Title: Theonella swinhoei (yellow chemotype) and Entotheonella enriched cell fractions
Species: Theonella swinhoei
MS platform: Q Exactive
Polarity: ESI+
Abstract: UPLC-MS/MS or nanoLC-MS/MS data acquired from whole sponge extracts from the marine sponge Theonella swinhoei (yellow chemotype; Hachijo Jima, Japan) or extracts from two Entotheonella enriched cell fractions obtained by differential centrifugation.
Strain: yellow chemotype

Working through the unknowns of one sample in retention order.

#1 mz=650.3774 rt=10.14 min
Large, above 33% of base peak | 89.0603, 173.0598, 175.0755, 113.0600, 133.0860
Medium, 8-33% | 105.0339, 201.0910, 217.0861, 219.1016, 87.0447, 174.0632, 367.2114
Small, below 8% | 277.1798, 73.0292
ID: Small ions: 89.0603 C4H9O2+, 87.0447 C4H7O2+, 73.0292 C3H5O2+. Possible markers: 89.0603 (polyethylene glycol unit).

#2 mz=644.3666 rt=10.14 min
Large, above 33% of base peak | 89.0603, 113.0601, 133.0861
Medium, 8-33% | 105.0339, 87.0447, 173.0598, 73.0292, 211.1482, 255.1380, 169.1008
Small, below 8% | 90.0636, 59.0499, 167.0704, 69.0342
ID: Tentative composition C28H50N7O10+. This spectrum alone may not be enough to confirm it.
Peak assignments: 59.0499 C3H7O+ | 69.0342 C4H5O+ | 73.0292 C3H5O2+ | 87.0447 C4H7O2+ | 89.0603 C4H9O2+ | 105.0339 C7H5O+ | 113.0601 C6H9O2+ | 167.0704 C9H11O3+ | 169.1008 C13H13+ | 211.1482 C16H19+

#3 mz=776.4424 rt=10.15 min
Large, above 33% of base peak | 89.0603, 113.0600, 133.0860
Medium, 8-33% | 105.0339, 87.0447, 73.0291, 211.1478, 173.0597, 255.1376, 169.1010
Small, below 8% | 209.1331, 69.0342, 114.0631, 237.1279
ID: Small ions: 89.0603 C4H9O2+, 87.0447 C4H7O2+, 73.0291 C3H5O2+. Possible markers: 89.0603 (polyethylene glycol unit).

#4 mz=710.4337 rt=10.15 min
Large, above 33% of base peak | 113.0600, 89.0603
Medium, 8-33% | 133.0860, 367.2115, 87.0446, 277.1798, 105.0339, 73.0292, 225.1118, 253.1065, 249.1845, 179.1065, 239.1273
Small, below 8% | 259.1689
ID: Small ions: 89.0603 C4H9O2+, 87.0446 C4H7O2+, 73.0292 C3H5O2+. Possible markers: 89.0603 (polyethylene glycol unit). Tentative formulas, best first: C34H64NO14+ (score 0.16, explains 97%).

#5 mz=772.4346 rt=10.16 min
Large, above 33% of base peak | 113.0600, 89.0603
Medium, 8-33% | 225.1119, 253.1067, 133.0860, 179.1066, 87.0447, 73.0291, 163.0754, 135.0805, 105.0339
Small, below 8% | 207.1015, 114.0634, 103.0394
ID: Small ions: 89.0603 C4H9O2+, 87.0447 C4H7O2+, 73.0291 C3H5O2+. Possible markers: 89.0603 (polyethylene glycol unit).

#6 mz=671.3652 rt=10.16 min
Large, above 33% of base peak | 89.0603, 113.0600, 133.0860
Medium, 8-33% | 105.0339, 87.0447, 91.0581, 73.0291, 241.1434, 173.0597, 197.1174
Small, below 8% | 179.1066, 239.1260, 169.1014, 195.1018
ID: Small ions: 89.0603 C4H9O2+, 87.0447 C4H7O2+, 73.0291 C3H5O2+. Possible markers: 89.0603 (polyethylene glycol unit).

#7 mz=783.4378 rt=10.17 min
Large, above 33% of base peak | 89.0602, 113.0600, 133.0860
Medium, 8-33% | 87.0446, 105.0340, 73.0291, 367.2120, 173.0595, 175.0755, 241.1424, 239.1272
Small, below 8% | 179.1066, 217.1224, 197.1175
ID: Small ions: 89.0602 C4H9O2+, 87.0446 C4H7O2+, 73.0291 C3H5O2+. Possible markers: 89.0602 (polyethylene glycol unit).

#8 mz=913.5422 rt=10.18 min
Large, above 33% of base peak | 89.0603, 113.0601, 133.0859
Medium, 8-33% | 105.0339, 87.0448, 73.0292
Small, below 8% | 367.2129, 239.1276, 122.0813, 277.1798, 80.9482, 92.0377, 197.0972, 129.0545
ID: Small ions: 122.0813 C4H12NO3+, 89.0603 C4H9O2+, 87.0448 C4H7O2+, 73.0292 C3H5O2+. Possible markers: 89.0603 (polyethylene glycol unit).

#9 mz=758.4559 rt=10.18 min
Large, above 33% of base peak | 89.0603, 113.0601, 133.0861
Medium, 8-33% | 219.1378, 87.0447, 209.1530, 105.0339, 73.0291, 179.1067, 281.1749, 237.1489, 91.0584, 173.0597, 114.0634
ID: Small ions: 89.0603 C4H9O2+, 87.0447 C4H7O2+, 73.0291 C3H5O2+. Possible markers: 89.0603 (polyethylene glycol unit). Tentative formulas, best first: C35H68NO16+ (score 0.09, explains 93%).

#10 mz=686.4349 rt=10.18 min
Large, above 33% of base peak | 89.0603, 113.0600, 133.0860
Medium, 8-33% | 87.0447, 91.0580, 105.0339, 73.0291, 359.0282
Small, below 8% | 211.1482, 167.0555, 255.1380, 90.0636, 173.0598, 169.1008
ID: Small ions: 89.0603 C4H9O2+, 87.0447 C4H7O2+, 73.0291 C3H5O2+. Possible markers: 89.0603 (polyethylene glycol unit). Tentative formulas, best first: C32H64NO14+ (score 0.27, explains 85%).

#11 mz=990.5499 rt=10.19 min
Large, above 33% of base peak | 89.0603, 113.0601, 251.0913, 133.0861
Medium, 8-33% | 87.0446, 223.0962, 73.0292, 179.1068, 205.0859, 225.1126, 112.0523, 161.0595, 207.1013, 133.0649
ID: Small ions: 89.0603 C4H9O2+, 87.0446 C4H7O2+, 73.0292 C3H5O2+. Possible markers: 89.0603 (polyethylene glycol unit).

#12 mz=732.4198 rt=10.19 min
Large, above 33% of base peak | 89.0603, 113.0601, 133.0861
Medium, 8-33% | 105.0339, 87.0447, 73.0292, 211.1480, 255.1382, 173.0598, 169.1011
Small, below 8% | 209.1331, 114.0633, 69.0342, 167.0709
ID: Small ions: 89.0603 C4H9O2+, 87.0447 C4H7O2+, 73.0292 C3H5O2+. Possible markers: 89.0603 (polyethylene glycol unit).

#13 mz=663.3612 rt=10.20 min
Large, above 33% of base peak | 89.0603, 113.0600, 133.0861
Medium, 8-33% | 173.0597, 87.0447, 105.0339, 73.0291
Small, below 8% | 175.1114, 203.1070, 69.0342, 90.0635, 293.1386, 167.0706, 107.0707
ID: Small ions: 89.0603 C4H9O2+, 87.0447 C4H7O2+, 73.0291 C3H5O2+. Possible markers: 89.0603 (polyethylene glycol unit). Tentative formulas, best first: C32H55O14+ (score 0.10, explains 94%).

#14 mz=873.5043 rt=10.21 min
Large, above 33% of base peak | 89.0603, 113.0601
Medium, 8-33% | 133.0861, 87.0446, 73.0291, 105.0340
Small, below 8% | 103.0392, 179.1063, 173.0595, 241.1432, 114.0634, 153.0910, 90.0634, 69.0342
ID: Small ions: 103.0392 C4H7O3+, 89.0603 C4H9O2+, 87.0446 C4H7O2+, 73.0291 C3H5O2+. Possible markers: 89.0603 (polyethylene glycol unit).

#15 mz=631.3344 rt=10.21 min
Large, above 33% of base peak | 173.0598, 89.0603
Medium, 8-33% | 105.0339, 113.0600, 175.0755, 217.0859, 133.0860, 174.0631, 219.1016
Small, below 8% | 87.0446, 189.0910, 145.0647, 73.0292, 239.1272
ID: Small ions: 89.0603 C4H9O2+, 87.0446 C4H7O2+, 73.0292 C3H5O2+. Possible markers: 89.0603 (polyethylene glycol unit).

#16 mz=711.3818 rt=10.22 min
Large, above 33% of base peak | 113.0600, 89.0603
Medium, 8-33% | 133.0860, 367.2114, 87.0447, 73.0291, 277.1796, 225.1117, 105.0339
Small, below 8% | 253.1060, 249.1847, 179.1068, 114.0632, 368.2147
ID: Small ions: 89.0603 C4H9O2+, 87.0447 C4H7O2+, 73.0291 C3H5O2+. Possible markers: 89.0603 (polyethylene glycol unit). Tentative formulas, best first: C33H59O16+ (score 0.25, explains 97%).

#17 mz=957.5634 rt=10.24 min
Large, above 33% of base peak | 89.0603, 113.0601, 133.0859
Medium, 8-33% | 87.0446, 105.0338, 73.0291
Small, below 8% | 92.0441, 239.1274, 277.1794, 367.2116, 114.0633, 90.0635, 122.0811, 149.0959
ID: Small ions: 89.0603 C4H9O2+, 87.0446 C4H7O2+, 73.0291 C3H5O2+. Possible markers: 89.0603 (polyethylene glycol unit).

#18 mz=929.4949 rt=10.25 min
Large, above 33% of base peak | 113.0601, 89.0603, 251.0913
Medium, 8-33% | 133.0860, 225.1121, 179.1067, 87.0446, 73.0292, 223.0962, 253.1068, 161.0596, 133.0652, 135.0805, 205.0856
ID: Small ions: 89.0603 C4H9O2+, 87.0446 C4H7O2+, 73.0292 C3H5O2+. Possible markers: 89.0603 (polyethylene glycol unit).

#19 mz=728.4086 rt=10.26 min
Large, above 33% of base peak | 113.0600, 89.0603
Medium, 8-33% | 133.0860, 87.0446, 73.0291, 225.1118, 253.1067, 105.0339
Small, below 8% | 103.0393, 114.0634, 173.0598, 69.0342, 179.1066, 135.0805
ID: Small ions: 103.0393 C4H7O3+, 89.0603 C4H9O2+, 87.0446 C4H7O2+, 73.0291 C3H5O2+. Possible markers: 89.0603 (polyethylene glycol unit).

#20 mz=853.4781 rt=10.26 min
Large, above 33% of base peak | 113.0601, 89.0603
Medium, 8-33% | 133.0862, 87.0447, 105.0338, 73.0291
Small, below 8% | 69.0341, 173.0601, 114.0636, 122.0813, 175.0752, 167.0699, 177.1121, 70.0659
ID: Small ions: 122.0813 C4H12NO3+, 89.0603 C4H9O2+, 87.0447 C4H7O2+, 73.0291 C3H5O2+. Possible markers: 89.0603 (polyethylene glycol unit).

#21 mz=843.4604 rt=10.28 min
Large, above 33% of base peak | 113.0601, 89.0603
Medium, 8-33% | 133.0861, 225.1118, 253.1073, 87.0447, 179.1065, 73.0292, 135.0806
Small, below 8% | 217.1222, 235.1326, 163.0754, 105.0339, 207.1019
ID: Small ions: 89.0603 C4H9O2+, 87.0447 C4H7O2+, 73.0292 C3H5O2+. Possible markers: 89.0603 (polyethylene glycol unit).

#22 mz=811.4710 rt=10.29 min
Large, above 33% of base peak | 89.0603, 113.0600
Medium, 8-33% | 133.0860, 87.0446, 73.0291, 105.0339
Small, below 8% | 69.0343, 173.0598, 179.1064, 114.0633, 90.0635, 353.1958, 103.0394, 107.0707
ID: Small ions: 103.0394 C4H7O3+, 89.0603 C4H9O2+, 87.0446 C4H7O2+, 73.0291 C3H5O2+. Possible markers: 89.0603 (polyethylene glycol unit).

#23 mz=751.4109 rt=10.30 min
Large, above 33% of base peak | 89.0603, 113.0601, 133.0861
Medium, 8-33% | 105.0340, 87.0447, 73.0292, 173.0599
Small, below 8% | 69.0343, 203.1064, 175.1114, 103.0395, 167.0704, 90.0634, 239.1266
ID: Small ions: 89.0603 C4H9O2+, 87.0447 C4H7O2+, 73.0292 C3H5O2+. Possible markers: 89.0603 (polyethylene glycol unit). Tentative formulas, best first: C36H63O16+ (score 0.20, explains 94%).

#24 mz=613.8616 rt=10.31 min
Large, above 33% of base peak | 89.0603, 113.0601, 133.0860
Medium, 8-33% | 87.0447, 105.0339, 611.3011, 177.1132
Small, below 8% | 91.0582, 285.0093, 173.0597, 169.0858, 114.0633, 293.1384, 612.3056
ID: Small ions: 89.0603 C4H9O2+, 87.0447 C4H7O2+. Possible markers: 89.0603 (polyethylene glycol unit).

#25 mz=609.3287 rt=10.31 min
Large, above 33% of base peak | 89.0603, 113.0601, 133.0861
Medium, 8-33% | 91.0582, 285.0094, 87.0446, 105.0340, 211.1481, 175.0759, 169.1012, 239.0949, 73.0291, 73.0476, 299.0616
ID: Small ions: 89.0603 C4H9O2+, 87.0446 C4H7O2+, 73.0291 C3H5O2+. Possible markers: 89.0603 (polyethylene glycol unit).

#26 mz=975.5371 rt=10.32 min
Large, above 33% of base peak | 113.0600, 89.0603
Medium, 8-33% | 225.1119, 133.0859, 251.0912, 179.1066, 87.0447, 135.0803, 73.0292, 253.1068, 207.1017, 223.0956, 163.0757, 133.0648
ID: Small ions: 89.0603 C4H9O2+, 87.0447 C4H7O2+, 73.0292 C3H5O2+. Possible markers: 89.0603 (polyethylene glycol unit).

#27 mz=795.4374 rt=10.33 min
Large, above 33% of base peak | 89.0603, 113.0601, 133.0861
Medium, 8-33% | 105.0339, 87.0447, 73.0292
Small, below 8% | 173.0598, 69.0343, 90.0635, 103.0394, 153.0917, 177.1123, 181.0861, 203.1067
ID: Small ions: 89.0603 C4H9O2+, 87.0447 C4H7O2+, 73.0292 C3H5O2+. Possible markers: 89.0603 (polyethylene glycol unit).

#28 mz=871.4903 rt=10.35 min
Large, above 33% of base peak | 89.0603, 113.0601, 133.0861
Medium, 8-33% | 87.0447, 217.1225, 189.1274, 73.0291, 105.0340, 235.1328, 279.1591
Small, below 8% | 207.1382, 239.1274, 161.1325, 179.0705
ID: Small ions: 89.0603 C4H9O2+, 87.0447 C4H7O2+, 73.0291 C3H5O2+. Possible markers: 89.0603 (polyethylene glycol unit).

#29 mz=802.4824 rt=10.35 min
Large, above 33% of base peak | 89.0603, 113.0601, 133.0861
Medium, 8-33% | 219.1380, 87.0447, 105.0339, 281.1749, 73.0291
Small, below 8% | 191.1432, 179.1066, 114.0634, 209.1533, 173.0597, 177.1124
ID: Small ions: 89.0603 C4H9O2+, 87.0447 C4H7O2+, 73.0291 C3H5O2+. Possible markers: 89.0603 (polyethylene glycol unit).
